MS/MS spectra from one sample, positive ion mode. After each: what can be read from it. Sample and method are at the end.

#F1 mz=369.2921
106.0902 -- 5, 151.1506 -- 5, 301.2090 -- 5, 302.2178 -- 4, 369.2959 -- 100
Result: Likely siloxane background ion. A better scan would help confirm this. RT 2.9 min.

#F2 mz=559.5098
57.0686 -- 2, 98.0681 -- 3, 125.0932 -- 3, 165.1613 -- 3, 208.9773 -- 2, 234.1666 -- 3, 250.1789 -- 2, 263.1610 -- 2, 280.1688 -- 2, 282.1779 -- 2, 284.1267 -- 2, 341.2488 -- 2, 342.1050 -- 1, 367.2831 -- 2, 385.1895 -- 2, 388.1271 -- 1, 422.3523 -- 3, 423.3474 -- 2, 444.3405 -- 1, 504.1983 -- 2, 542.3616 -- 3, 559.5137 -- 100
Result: Best ion formula, uncertain: C34H68N2NaO2+. This ion alone may not settle the call. RT 2.8 min.

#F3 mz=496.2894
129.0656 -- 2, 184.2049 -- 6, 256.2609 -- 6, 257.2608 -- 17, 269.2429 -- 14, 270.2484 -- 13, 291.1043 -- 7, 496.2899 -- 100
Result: Best ion formula, uncertain: C28H44NNaO3P+. This ion alone may not settle the call. RT 3.0 min.

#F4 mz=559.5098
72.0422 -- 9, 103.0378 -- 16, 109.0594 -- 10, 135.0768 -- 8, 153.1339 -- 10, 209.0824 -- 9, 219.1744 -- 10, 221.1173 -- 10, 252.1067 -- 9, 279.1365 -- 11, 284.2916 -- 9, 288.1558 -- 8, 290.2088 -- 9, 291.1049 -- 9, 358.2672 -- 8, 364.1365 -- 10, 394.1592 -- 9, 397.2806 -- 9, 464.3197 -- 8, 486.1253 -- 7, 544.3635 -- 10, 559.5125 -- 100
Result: Best ion formula, uncertain: C34H68N2NaO2+. This ion alone may not settle the call. RT 2.8 min.

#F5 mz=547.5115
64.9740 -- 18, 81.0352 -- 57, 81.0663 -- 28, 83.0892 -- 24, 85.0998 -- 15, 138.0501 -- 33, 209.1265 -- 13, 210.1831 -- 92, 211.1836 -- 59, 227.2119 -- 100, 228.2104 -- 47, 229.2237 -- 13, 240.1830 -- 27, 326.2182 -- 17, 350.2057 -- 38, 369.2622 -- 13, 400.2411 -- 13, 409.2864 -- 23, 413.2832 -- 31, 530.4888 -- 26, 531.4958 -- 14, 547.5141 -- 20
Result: Mass differences fit NH3 to 530.4888. Fragments with one fitting formula: 85.0998 C6H13+. RT 2.8 min.

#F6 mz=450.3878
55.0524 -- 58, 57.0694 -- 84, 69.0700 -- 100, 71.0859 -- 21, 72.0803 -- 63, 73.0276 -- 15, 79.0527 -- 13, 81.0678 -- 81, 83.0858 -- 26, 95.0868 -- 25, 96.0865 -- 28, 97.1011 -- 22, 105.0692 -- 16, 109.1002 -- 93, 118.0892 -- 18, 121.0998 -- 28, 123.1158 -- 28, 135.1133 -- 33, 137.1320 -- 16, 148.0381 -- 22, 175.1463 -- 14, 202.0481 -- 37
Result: Candidate ion formulas, none certain: C28H52NO3+ (score 0.16, explains 80%). Fragments with one fitting formula: 97.1011 C7H13+, 95.0868 C7H11+, 83.0858 C6H11+, 73.0276 C3H5O2+, 72.0803 C4H10N+, 71.0859 C5H11+, 69.0700 C5H9+, 57.0694 C4H9+, 55.0524 C4H7+. RT 2.8 min.

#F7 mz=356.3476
55.0539 -- 100 [C4H7+], 57.0688 -- 11 [C4H9+], 58.0696 -- 10, 60.0456 -- 8 [C2H6NO+], 62.0583 -- 5 [C2H8NO+], 69.0691 -- 38 [C5H9+], 70.0658 -- 47 [C4H8N+], 81.0701 -- 3, 83.0851 -- 20 [C6H11+], 84.0860 -- 5, 88.0754 -- 69 [C4H10NO+], 93.0697 -- 6 [C7H9+], 97.0993 -- 3, 102.0894 -- 10 [C5H12NO+], 106.0862 -- 25 [C4H12NO2+], 107.0871 -- 3, 111.1149 -- 3, 168.1735 -- 3, 179.0054 -- 6, 187.2215 -- 2, 338.3299 -- 4, 339.3354 -- 4
Result: [M+H]+ of C22H45NO2; a weak lead is n-oleyldiethanolamine, CCCCCCCCC=CCCCCCCCCN(CCO)CCO or something close to it. RT 2.6 min.
Structure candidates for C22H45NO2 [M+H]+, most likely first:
- n-oleyldiethanolamine, CCCCCCCCC=CCCCCCCCCN(CCO)CCO 0.69
- not listed 0.31

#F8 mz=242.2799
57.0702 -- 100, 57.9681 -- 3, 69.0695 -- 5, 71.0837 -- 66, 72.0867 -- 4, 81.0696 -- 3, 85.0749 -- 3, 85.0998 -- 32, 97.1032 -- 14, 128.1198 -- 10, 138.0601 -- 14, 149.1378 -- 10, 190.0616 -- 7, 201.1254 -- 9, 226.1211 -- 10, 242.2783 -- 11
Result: Fragments with one fitting formula: 71.0837 C5H11+. RT 2.6 min.

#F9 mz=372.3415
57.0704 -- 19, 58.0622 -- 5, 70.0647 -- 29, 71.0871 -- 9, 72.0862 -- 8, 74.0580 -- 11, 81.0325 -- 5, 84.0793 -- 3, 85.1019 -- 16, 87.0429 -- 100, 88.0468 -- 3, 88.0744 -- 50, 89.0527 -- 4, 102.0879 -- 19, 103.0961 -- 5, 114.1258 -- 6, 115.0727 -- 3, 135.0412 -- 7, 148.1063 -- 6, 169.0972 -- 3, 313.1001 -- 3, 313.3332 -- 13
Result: Fragments with one fitting formula: 148.1063 C5H14N3O2+, 114.1258 C7H16N+, 88.0744 C4H10NO+, 87.0429 C4H7O2+, 85.1019 C6H13+, 70.0647 C4H8N+, 57.0704 C4H9+. Often a marker: 70.0647 (proline immonium); isomers are possible. RT 2.7 min.

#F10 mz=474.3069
57.0686 -- 4 [C4H9+], 156.0209 -- 1, 239.1460 -- 1, 250.0563 -- 2, 306.1324 -- 1, 362.1854 -- 16 [C20H29NO3P+], 363.1859 -- 4, 364.2741 -- 1, 418.2486 -- 34 [C24H37NO3P+ loss of C4H8], 419.2490 -- 11, 420.2504 -- 1, 474.3116 -- 100 [C28H45NO3P+ precursor]
Result: Best ion formula, uncertain: C28H45NO3P+. RT 3.0 min.
Structure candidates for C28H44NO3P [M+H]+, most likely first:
- CC(C)(C)c1ccc(OP(N)(=O)Oc2ccc(C(C)(C)C)cc2C(C)(C)C)c(C(C)(C)C)c1 (in silico) 0.13
- not listed 0.87

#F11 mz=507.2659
134.0976 -- 5, 144.0785 -- 17, 188.0589 -- 23, 225.0773 -- 30, 231.1344 -- 13 [C13H20NaO2+], 269.2024 -- 20, 371.1963 -- 17, 507.2709 -- 100 [C29H40NaO6+ precursor]
Result: Best ion formula, uncertain: C29H40NaO6+. A better scan would help confirm this. RT 2.7 min.

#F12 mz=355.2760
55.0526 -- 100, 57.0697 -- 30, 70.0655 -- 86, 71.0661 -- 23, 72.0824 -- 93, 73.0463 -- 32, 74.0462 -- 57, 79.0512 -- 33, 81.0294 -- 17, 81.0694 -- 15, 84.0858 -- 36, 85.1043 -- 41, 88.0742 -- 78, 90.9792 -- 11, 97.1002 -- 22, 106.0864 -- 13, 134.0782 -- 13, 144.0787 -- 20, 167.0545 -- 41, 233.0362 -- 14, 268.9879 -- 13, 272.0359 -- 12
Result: Likely siloxane background ion. A better scan would help confirm this. RT 2.8 min.

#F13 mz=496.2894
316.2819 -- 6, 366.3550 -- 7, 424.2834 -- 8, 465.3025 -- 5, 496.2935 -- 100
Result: Best ion formula, uncertain: C28H44NNaO3P+. This ion alone may not settle the call. RT 3.0 min.

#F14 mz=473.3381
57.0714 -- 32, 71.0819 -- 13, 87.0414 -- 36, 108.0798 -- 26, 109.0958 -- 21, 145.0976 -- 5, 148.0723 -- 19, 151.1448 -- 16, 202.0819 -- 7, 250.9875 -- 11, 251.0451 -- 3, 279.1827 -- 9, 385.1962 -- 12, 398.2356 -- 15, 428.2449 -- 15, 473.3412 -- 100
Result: Best ion formula, uncertain: C24H50NaO7+. This ion alone may not settle the call. RT 2.6 min.

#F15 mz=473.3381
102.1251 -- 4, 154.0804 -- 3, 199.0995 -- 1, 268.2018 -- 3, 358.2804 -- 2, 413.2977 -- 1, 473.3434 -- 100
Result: Best ion formula, uncertain: C24H50NaO7+. This ion alone may not settle the call. RT 2.6 min.

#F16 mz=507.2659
84.0444 -- 6, 91.0518 -- 17, 103.0352 -- 4, 127.0403 -- 2, 149.0599 -- 3 [C9H9O2+], 171.0759 -- 3 [C10H12NaO+], 273.1123 -- 5 [C16H17O4+], 281.2462 -- 6, 339.2027 -- 1, 359.1809 -- 19, 360.1765 -- 3, 479.2505 -- 3, 507.2717 -- 100 [C29H40NaO6+ precursor]
Result: Likely CCCc1ccc(C2OC(C(O)CO)C3OC(c4ccc(CCC)cc4)OC(CCC)C3O2)cc1 (C29H40O6, [M+Na]+). A better scan would help confirm this. RT 2.7 min.
Structure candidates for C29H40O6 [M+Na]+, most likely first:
- CCCc1ccc(C2OC(C(O)CO)C3OC(c4ccc(CCC)cc4)OC(CCC)C3O2)cc1 0.73
- not listed 0.27

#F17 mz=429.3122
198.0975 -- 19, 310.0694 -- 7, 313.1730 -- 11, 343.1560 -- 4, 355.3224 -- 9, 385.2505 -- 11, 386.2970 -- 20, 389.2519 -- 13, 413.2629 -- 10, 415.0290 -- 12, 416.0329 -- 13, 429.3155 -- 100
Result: Best ion formula, uncertain: C22H46NaO6+. This ion alone may not settle the call. RT 2.6 min.

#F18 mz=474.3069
153.1641 -- 10 [C11H21+], 260.2526 -- 5, 362.1850 -- 4 [C20H29NO3P+], 418.2495 -- 20 [C24H37NO3P+ loss of C4H8], 419.0677 -- 3, 419.2494 -- 5, 420.2577 -- 3, 458.2961 -- 6, 474.3129 -- 100 [C28H45NO3P+ precursor]
Result: C28H45NO3P+; most likely C28H44NO3P as [M+H]+. No structure assigned. A better scan would help confirm this. RT 3.0 min.
Structure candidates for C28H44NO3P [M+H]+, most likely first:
- CC(C)(C)c1ccc(OP(N)(=O)Oc2ccc(C(C)(C)C)cc2C(C)(C)C)c(C(C)(C)C)c1 (in silico) 0.13
- not listed 0.87

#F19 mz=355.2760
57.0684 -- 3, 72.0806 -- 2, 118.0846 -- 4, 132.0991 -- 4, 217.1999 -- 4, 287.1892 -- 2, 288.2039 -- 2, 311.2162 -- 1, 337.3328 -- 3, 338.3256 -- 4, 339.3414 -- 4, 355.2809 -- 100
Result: Likely siloxane background ion. A better scan would help confirm this. RT 2.8 min.

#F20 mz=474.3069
57.0703 -- 98 [C4H9+], 72.0881 -- 19, 95.0839 -- 7 [C7H11+], 147.1160 -- 15 [C11H15+], 200.1269 -- 4, 218.9713 -- 11, 220.2066 -- 27 [C15H26N+], 246.1234 -- 26 [C11H21NO3P+], 250.0622 -- 74, 251.0668 -- 25, 277.1060 -- 26, 294.7958 -- 24, 299.1362 -- 5, 306.1225 -- 100 [C16H21NO3P+], 307.1269 -- 21, 308.1314 -- 24, 340.0865 -- 6, 362.1852 -- 53 [C20H29NO3P+], 363.1912 -- 54, 370.1513 -- 9, 458.2161 -- 15
Result: C28H45NO3P+; most likely C28H44NO3P as [M+H]+. No structure assigned. Class: Benzene and substituted derivatives. RT 3.0 min.
Structure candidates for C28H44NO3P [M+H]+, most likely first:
- CC(C)(C)c1ccc(OP(N)(=O)Oc2ccc(C(C)(C)C)cc2C(C)(C)C)c(C(C)(C)C)c1 (in silico) 0.18
- not listed 0.82

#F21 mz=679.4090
81.0699 -- 3 [C6H9+], 99.0449 -- 2 [C5H7O2+], 108.0397 -- 3, 117.0896 -- 3 [C6H13O2+], 164.1084 -- 2, 321.2386 -- 3, 331.2616 -- 1, 337.1747 -- 3 [C20H26NaO3+], 351.0650 -- 2, 351.1040 -- 3, 403.6789 -- 3, 453.3843 -- 2, 492.3131 -- 4, 497.3986 -- 2, 502.1416 -- 2, 503.2743 -- 3 [C30H40NaO5+], 542.3915 -- 3, 559.3655 -- 3 [C33H51O7+], 565.5157 -- 3, 663.3320 -- 2, 675.9970 -- 1, 679.4163 -- 100 [C39H60NaO8+ precursor]
Result: Best ion formula, uncertain: C39H60NaO8+. This ion alone may not settle the call. RT 2.8 min.

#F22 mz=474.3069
51.0229 -- 4, 57.0692 -- 54 [C4H9+], 69.0669 -- 2, 91.0555 -- 5 [C7H7+], 109.1011 -- 4, 147.1181 -- 1, 156.0207 -- 2, 157.0205 -- 2, 174.0367 -- 5, 174.1806 -- 1, 212.0803 -- 1, 222.1068 -- 3, 250.0621 -- 100, 251.0667 -- 12, 252.0608 -- 3, 276.2780 -- 2, 282.3286 -- 5, 306.1228 -- 94 [C16H21NO3P+], 307.1246 -- 17, 308.1237 -- 2, 362.1816 -- 45, 363.1883 -- 12
Result: C28H45NO3P+; most likely C28H44NO3P as [M+H]+. No structure assigned. Class: Benzene and substituted derivatives. RT 3.0 min.
Structure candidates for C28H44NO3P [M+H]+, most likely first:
- CC(C)(C)c1ccc(OP(N)(=O)Oc2ccc(C(C)(C)C)cc2C(C)(C)C)c(C(C)(C)C)c1 (in silico) 0.18
- not listed 0.82

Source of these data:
Organism or sample type: Antarctic bacteria
Instrument: Agilent QTOF
Project: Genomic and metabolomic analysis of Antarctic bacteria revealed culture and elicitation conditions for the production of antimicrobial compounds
